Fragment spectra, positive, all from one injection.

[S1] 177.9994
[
{56.0500, 17.8} C3H6N+
{58.9955, 9.1} C2H3S+
{74.0062, 7.5} C2H4NS+
{86.9900, 10.2} C3H3OS+ (loss of C2H5NOS)
{102.0550, 55.1} C4H8NO2+ (loss of CS2)
{103.0584, 4.2}
{105.0006, 14.0} C3H5O2S+ (loss of C2H3NS)
{131.0818, 4.5}
{131.9939, 100.0} C4H6NS2+ (loss of CH2O2)
{132.9973, 4.7}
{133.9897, 4.8}
{177.9993, 50.1} C5H8NO2S2+ (precursor)
]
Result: Likely formula C5H7NO2S2 ([M+H]+, ion C5H8NO2S2+). Class: Carboxylic acids and derivatives. Confidence 0.89. Eluted at 0.9 min.
Ranked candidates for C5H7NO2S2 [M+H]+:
CSC1=NC(C(=O)O)CS1 (in silico), p=16%
CN1C(=S)SCC1C(=O)O (in silico), p=3%
not listed, p=81%

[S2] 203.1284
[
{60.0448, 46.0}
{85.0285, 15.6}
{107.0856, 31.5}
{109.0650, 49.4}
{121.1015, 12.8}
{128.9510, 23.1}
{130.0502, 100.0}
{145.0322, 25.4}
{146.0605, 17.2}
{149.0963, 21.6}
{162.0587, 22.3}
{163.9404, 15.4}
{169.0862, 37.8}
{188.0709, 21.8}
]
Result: Tentative composition C10H19O4+. This ion alone may not settle the call. Much of the strong signal is not assigned to this ion. Eluted at 2.5 min.

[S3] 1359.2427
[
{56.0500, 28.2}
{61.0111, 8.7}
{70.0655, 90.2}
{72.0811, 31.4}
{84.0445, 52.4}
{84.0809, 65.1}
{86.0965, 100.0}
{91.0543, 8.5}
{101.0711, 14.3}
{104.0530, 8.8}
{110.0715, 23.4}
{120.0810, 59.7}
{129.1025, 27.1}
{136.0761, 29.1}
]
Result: By mass alone: 136.0761 C8H10NO+, 129.1025 C6H13N2O+, 120.0810 C8H10N+, 110.0715 C5H8N3+, 101.0711 C4H9N2O+, 91.0543 C7H7+, 86.0965 C5H12N+, 84.0809 C5H10N+, 84.0445 C4H6NO+, 72.0811 C4H10N+, 70.0655 C4H8N+, 56.0500 C3H6N+. Possible markers: 136.0761 (tyrosine immonium), 120.0810 (phenylalanine immonium), 110.0715 (histidine immonium). No confident formula. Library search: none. Eluted at 3.8 min.

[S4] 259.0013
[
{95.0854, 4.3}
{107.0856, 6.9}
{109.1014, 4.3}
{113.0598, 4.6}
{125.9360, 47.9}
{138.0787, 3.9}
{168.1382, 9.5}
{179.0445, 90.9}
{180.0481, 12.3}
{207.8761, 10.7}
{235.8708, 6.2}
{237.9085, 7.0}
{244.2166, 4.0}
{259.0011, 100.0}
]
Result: Losses from the precursor: SO3 to 179.0445. No confident formula. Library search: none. Eluted at 4.4 min.

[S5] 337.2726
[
{71.0859, 32.9} C5H11+
{81.0701, 22.9} C6H9+
{85.1013, 24.2} C6H13+
{89.0598, 100.0}
{93.0698, 15.6} C7H9+
{95.0855, 17.7} C7H11+
{133.0865, 52.4}
{141.0030, 13.0}
{195.1232, 55.6}
{226.9117, 11.7}
{234.1285, 12.2}
{296.1515, 22.9}
{321.2630, 25.3}
{337.2736, 27.7} C21H37O3+ (precursor)
]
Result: Tentative composition C21H37O3+. A better scan would help confirm this. Confidence 0.85. Eluted at 5.0 min.

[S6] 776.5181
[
{57.0704, 6.0} C4H9+
{64.9779, 6.2}
{81.0700, 5.7} C6H9+
{86.0965, 40.1} C5H12N+
{91.8896, 10.1}
{103.0878, 5.6}
{125.0000, 7.6}
{146.9820, 47.0} C2H5NaO4P+
{184.0738, 100.0}
{185.0779, 10.1}
{204.8655, 5.8}
{363.1167, 5.3}
{682.0432, 5.3}
{768.1516, 5.6}
]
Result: Ion formula C42H76NNaO8P+; adduct and structure open. Class: Glycerophospholipids. A better scan would help confirm this. Confidence 0.91. Eluted at 6.9 min.

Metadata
Organism or sample type: Homo sapiens
Mass spectrometer: Q Exactive
Study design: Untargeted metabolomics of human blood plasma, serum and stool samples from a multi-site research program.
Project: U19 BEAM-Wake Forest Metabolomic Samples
Keywords: Serum, Plasma, Fecal
Repository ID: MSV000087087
